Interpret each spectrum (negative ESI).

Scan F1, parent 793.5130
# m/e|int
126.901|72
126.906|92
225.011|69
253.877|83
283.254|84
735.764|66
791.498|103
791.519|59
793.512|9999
Ion formula probably C41H77O12S-. A better scan would help confirm this. Retention 10.0 min.

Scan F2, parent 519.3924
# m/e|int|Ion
161.101|600|
473.385|9999|C27H53O6- loss of CH2O2
474.386|4357|
Ion formula probably C28H55O8-. Confidence 0.81. Retention 10.0 min.

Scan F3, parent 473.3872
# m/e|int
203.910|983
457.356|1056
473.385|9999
Ion formula probably C27H53O6-. This ion alone may not settle the call. Retention 10.1 min.

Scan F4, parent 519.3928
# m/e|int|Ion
473.387|9999|C27H53O6- loss of CH2O2
474.389|3025|
475.386|824|
Ion formula probably C28H55O8-. Confidence 0.72. Retention 10.1 min.

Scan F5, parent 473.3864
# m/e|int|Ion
219.087|1481|C9H15O6-
387.275|1189|C21H39O6- loss of C6H14
473.386|9999|precursor
Ion formula probably C27H53O6-. This ion alone may not settle the call. Confidence 0.51. Retention 10.1 min.

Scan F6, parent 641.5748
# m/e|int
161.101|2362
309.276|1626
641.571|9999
The ion is C39H77O6-. A better scan would help confirm this. Retention 10.1 min.

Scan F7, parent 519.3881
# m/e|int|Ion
219.088|407|C9H15O6-
473.385|9999|C27H53O6- loss of CH2O2
474.390|2101|
The ion is C28H55O8-. A better scan would help confirm this. Confidence 0.96. Retention 10.2 min.

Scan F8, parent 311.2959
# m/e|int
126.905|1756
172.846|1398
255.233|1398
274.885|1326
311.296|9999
C20H39O2-; most likely C20H40O2 as [M-H]-. No structure assigned. Retention 10.3 min.

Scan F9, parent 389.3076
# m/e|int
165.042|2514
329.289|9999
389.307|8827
The ion is C25H41O3-. A better scan would help confirm this. Some main peaks are unassigned, so the spectrum may be mixed. Retention 10.3 min.

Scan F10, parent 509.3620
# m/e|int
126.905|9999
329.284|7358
Ion formula probably C27H54ClO6-. This ion alone may not settle the call. Some main peaks are unassigned, so the spectrum may be mixed. Retention 10.3 min.

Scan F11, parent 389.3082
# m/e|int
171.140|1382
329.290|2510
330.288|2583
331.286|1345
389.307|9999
The ion is C25H41O3-. A better scan would help confirm this. Retention 10.3 min.

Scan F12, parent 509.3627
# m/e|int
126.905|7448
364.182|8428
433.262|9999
Ion formula probably C27H54ClO6-. This ion alone may not settle the call. Some main peaks are unassigned, so the spectrum may be mixed. Retention 10.3 min.

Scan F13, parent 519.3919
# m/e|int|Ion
219.088|442|C9H15O6-
295.266|409|
459.325|497|
473.385|9999|C27H53O6- loss of CH2O2
474.386|3845|
475.373|575|
475.389|1535|
The ion is C28H55O8-. A better scan would help confirm this. Confidence 0.92. Retention 10.3 min.

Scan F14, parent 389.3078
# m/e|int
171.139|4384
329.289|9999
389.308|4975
The ion is C25H41O3-. A better scan would help confirm this. Some main peaks are unassigned, so the spectrum may be mixed. Retention 10.3 min.

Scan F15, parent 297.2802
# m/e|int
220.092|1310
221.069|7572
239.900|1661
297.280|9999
The ion is C19H37O2-. Some main peaks are unassigned, so the spectrum may be mixed. Retention 10.4 min.

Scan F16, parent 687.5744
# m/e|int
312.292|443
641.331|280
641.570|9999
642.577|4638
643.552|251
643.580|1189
Reads as inorganic or metal-containing ion. Confidence 0.80. Retention 10.4 min.

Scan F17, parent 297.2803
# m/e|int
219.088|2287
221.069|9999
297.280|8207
Ion formula probably C19H37O2-. Some main peaks are unassigned, so the spectrum may be mixed. Retention 10.4 min.

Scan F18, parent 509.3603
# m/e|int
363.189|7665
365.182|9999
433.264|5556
Ion formula probably C27H54ClO6-. This ion alone may not settle the call. Some main peaks are unassigned, so the spectrum may be mixed. Retention 10.4 min.

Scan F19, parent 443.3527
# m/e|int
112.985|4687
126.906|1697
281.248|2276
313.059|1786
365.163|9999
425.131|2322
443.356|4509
The ion is C29H47O3-. A better scan would help confirm this. Some main peaks are unassigned, so the spectrum may be mixed. The spectrum may be mixed. Retention 10.4 min.

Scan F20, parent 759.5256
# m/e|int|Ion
116.928|2510|
161.097|240|
227.202|9999|C14H27O2-
228.207|2037|
235.083|759|C9H15O7-
253.094|366|
253.218|8827|C16H29O2-
254.094|201|
254.222|1047|
463.293|2068|C23H43O9-
464.295|585|
489.305|585|
490.312|340|
699.502|960|
700.487|214|
700.511|751|
701.542|218|
Ion formula probably C41H75O12-. Confidence 0.52. Retention 10.5 min.

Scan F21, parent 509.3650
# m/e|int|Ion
221.155|9999|C14H21O2-
464.267|9501|
Ion formula probably C33H49O4-. A better scan would help confirm this. Confidence 0.70. Retention 10.5 min.

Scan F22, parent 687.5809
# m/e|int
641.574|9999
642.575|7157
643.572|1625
Reads as inorganic or metal-containing ion. Confidence 0.80. Retention 10.5 min.

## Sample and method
Species: Asparagopsis taxiformis
Mass spectrometer: Bruker timsTOF
Study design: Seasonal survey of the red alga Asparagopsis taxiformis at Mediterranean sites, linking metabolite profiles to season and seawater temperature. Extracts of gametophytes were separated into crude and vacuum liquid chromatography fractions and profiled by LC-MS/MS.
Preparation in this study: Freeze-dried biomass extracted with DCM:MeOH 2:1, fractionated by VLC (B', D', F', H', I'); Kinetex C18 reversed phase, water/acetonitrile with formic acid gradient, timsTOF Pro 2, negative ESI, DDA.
Sample: time: Fall; material: gametophyte thalli; sampling year: 2021; site: Shikmona
Title: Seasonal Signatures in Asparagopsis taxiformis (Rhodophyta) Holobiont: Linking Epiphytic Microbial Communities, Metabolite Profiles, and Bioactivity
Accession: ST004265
